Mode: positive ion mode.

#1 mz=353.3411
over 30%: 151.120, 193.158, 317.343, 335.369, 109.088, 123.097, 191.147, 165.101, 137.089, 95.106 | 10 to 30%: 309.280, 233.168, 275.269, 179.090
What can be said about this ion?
Composition C23H45O2+; not identified further. This scan alone may not settle the call. Much of the strong signal is not assigned to this ion. It comes off at 25.4 min.

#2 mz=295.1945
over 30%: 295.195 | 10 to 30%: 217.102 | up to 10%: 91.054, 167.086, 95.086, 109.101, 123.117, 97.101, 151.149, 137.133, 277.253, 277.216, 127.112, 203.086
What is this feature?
Fragments with one fitting formula: 151.149 C11H19+, 137.133 C10H17+, 123.117 C9H15+, 109.101 C8H13+, 97.101 C7H13+, 95.086 C7H11+, 91.054 C7H7+. Commonly read as 91.054 (benzyl or tropylium), though other structures fit. No formula scored well. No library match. It comes off at 26.7 min.

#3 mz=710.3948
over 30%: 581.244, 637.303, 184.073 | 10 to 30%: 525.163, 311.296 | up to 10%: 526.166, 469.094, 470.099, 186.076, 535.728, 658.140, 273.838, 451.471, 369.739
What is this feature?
Ranked ion formulas (unconfirmed): C37H62NO8P2+ (score 0.11, explains 53%). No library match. It comes off at 25.3 min.

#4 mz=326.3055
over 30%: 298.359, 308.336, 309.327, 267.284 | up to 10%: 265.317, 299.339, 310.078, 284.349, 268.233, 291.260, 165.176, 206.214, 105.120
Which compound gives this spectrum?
Composition C20H40NO2+; not identified further. Much of the strong signal is not assigned to this ion. It comes off at 25.7 min.

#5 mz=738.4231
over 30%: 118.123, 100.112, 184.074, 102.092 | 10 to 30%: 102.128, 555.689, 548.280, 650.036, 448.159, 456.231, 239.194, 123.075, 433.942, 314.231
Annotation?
Fragments with one fitting formula: 118.123 C6H16NO+, 102.128 C6H16N+, 102.092 C5H12NO+, 100.112 C6H14N+. No formula scored well. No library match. It comes off at 25.0 min.

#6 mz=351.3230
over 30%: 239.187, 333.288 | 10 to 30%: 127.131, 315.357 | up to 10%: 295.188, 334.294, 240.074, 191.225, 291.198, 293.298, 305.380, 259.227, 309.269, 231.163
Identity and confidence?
Best ion formula, uncertain: C19H39N6+. This scan alone may not settle the call. It comes off at 24.1 min.

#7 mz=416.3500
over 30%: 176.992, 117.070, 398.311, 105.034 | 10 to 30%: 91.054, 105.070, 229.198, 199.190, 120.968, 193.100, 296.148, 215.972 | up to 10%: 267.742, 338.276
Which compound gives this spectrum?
Fragments with one fitting formula: 117.070 C9H9+, 105.070 C8H9+, 91.054 C7H7+. Commonly read as 91.054 (benzyl or tropylium), though other structures fit. No formula scored well. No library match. It comes off at 23.9 min.

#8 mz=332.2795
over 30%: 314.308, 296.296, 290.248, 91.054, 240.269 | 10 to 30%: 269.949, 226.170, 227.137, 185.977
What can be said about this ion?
Best ion formula, uncertain: C18H38NO4+. This scan alone may not settle the call. It comes off at 24.2 min.

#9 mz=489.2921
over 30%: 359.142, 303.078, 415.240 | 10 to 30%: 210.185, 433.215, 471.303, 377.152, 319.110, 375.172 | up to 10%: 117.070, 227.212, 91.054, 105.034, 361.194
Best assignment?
Fragments with one fitting formula: 117.070 C9H9+, 91.054 C7H7+. No formula scored well. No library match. It comes off at 26.6 min.

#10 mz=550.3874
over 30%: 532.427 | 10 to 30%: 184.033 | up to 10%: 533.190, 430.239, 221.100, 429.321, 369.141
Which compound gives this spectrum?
Composition C28H57NO7P+; not identified further. This scan alone may not settle the call. Much of the strong signal is not assigned to this ion. It comes off at 26.3 min.

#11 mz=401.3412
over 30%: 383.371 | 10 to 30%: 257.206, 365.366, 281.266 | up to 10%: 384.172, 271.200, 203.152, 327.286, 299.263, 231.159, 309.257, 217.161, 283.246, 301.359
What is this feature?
Composition C27H45O2+; not identified further. This scan alone may not settle the call. Much of the strong signal is not assigned to this ion. It comes off at 23.9 min.

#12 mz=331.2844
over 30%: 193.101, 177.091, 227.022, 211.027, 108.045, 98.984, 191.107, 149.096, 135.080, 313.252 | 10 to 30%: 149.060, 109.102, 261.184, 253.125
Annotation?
Composition C19H39O4+; not identified further. This scan alone may not settle the call. It comes off at 26.7 min.

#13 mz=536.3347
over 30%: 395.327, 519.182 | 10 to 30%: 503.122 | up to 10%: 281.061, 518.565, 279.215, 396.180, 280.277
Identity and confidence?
Composition C26H51NO8P+; not identified further. This scan alone may not settle the call. It comes off at 27.2 min.

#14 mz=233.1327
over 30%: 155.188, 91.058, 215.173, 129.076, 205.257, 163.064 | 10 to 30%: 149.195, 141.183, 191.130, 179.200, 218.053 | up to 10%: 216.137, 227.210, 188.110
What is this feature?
Composition C18H17+; not identified further. This scan alone may not settle the call. Much of the strong signal is not assigned to this ion. It comes off at 26.4 min.

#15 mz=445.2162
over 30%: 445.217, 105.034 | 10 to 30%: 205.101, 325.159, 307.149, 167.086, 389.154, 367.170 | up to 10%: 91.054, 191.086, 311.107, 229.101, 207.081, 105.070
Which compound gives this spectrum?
Losses from the precursor: C4H8 to 389.154, C6H6 to 367.170. Ranked ion formulas (unconfirmed): C32H29O2+ (score 0.71, explains 97%). Under C32H29O2+: fragments: 389.154 C28H21O2+, 367.170 C26H23O2+, 325.159 C24H21O+, 311.107 C22H15O2+, 307.149 C24H19+, 229.101 C18H13+, 207.081 C15H11O+, 205.101 C16H13+, 191.086 C15H11+, 167.086 C13H11+, 105.070 C8H9+, 105.034 C7H5O+, 91.054 C7H7+. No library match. It comes off at 23.9 min.

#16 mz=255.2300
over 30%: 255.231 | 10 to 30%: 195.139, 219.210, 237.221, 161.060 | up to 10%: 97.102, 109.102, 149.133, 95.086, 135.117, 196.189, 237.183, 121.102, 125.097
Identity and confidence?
Best ion formula, uncertain: C16H31O2+. Estimated probability 0.73. It comes off at 24.5 min.
Peak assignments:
- 255.231: C16H31O2+ precursor
- 237.221: C16H29O+
- 219.210: C16H27+
- 135.117: C10H15+
- 125.097: C8H13O+
- 121.102: C9H13+
- 109.102: C8H13+
- 97.102: C7H13+
- 95.086: C7H11+

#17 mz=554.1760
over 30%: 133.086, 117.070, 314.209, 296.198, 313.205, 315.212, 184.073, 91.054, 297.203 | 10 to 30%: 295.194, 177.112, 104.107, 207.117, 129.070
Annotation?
Fragments with one fitting formula: 129.070 C10H9+, 117.070 C9H9+, 104.107 C5H14NO+, 91.054 C7H7+. Commonly read as 104.107 (choline), 91.054 (benzyl or tropylium), though other structures fit. No formula scored well. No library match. It comes off at 27.0 min.

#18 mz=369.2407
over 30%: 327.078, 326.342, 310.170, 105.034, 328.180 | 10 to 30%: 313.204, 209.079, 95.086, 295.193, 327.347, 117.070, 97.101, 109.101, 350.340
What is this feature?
Fragments with one fitting formula: 117.070 C9H9+, 109.101 C8H13+, 97.101 C7H13+, 95.086 C7H11+. No formula scored well. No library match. It comes off at 26.8 min.

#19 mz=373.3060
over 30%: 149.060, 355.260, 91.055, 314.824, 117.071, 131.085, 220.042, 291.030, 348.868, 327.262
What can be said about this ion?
Best ion formula, uncertain: C20H41N2O4+. This scan alone may not settle the call. It comes off at 24.2 min.

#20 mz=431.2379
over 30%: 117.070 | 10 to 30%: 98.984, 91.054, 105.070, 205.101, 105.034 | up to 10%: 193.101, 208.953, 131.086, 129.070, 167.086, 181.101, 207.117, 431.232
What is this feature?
Fragments with one fitting formula: 131.086 C10H11+, 129.070 C10H9+, 117.070 C9H9+, 105.070 C8H9+, 91.054 C7H7+. Commonly read as 91.054 (benzyl or tropylium), though other structures fit. No formula scored well. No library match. It comes off at 26.0 min.

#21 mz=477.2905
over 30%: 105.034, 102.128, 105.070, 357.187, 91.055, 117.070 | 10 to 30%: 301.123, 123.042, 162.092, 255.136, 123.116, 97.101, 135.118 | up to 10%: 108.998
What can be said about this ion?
Fragments with one fitting formula: 123.116 C9H15+, 117.070 C9H9+, 105.070 C8H9+, 102.128 C6H16N+, 97.101 C7H13+, 91.055 C7H7+. Commonly read as 91.055 (benzyl or tropylium), though other structures fit. No formula scored well. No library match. It comes off at 25.9 min.

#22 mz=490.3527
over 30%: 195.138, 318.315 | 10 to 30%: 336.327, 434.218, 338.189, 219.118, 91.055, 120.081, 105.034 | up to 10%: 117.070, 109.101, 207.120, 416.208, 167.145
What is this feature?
Ranked ion formulas (unconfirmed): C29H48NO5+ (score 0.63, explains 70%). Under C29H48NO5+: fragment formulas: 336.327 C22H42NO+, 318.315 C22H40N+, 219.118 C17H15+, 195.138 C12H19O2+, 120.081 C8H10N+, 117.070 C9H9+, 109.101 C8H13+, 105.034 C7H5O+, 91.055 C7H7+. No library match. It comes off at 25.8 min.

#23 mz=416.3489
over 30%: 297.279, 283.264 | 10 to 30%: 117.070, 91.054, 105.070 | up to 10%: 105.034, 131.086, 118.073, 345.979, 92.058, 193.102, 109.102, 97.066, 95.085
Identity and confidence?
Fragments with one fitting formula: 131.086 C10H11+, 117.070 C9H9+, 105.070 C8H9+, 91.054 C7H7+. Commonly read as 91.054 (benzyl or tropylium), though other structures fit. Ranked ion formulas (unconfirmed): C22H46N3O4+ (score 0.39, explains 81%). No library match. It comes off at 25.7 min.

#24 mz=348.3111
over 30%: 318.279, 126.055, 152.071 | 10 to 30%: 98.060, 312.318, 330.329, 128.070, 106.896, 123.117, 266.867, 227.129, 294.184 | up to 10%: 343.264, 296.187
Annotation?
Best ion formula, uncertain: C19H42NO4+. This scan alone may not settle the call. It comes off at 26.8 min.

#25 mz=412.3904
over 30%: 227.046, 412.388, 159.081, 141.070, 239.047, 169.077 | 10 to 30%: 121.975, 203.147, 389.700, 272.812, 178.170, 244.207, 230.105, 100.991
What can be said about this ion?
Fragments with one fitting formula: 141.070 C11H9+. No formula scored well. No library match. It comes off at 25.9 min.

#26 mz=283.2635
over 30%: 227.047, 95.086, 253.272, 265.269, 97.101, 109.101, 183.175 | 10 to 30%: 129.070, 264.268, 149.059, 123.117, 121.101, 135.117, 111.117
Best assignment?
Composition C18H35O2+; not identified further. Estimated probability 1.00. It comes off at 25.6 min.
Peak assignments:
- 183.175: C12H23O+
- 135.117: C10H15+
- 123.117: C9H15+
- 121.101: C9H13+
- 111.117: C8H15+
- 109.101: C8H13+
- 97.101: C7H13+
- 95.086: C7H11+

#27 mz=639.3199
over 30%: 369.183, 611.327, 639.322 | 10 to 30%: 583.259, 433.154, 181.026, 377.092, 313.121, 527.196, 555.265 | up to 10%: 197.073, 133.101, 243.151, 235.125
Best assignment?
Losses from the precursor: CO to 611.327, C4H8 to 583.259. Fragments with one fitting formula: 133.101 C10H13+. No formula scored well. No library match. It comes off at 24.1 min.

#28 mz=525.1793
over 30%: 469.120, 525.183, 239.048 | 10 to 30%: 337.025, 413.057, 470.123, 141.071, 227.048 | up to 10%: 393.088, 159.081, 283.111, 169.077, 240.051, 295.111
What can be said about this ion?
C25H35O8P2+; most likely C25H34O8P2 as [M+H]+. No structure assigned. Estimated probability 0.75. It comes off at 25.3 min.
Peak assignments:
- 525.183: C25H35O8P2+ precursor
- 469.120: C21H27O8P2+
- 413.057: C17H19O8P2+
- 337.025: C11H15O8P2+
- 239.048: C11H12O4P+
- 227.048: C10H12O4P+
- 159.081: C11H11O+
- 141.071: C11H9+
Ranked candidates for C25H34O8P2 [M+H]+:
- CC(C)(C)c1ccc(OP2(=O)OCC3(CO2)COP(=O)(Oc2ccc(C(C)(C)C)cc2)OC3)cc1 (in silico) 12%
- CC(C)(C)c1ccccc1OP1(=O)OCC2(CO1)COP(=O)(Oc1ccccc1C(C)(C)C)OC2 (in silico) 5%
- other 83%

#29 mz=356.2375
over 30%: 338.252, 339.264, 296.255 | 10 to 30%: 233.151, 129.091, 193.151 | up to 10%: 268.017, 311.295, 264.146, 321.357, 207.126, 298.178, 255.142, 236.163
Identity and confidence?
Composition C26H30N+; not identified further. This scan alone may not settle the call. It comes off at 24.5 min.

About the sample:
Organism: Homo sapiens
Acquired on: LTQ Orbitrap Velos
Sample metadata: method: lipidomics, positive mode, LC-MS/MS, LTQ Orbitrap Velos; treatment: icMERS-CoV infection; extract: MPLEx chloroform/methanol, lipid phase; time: 48 h; material: primary human airway epithelial cells
Title: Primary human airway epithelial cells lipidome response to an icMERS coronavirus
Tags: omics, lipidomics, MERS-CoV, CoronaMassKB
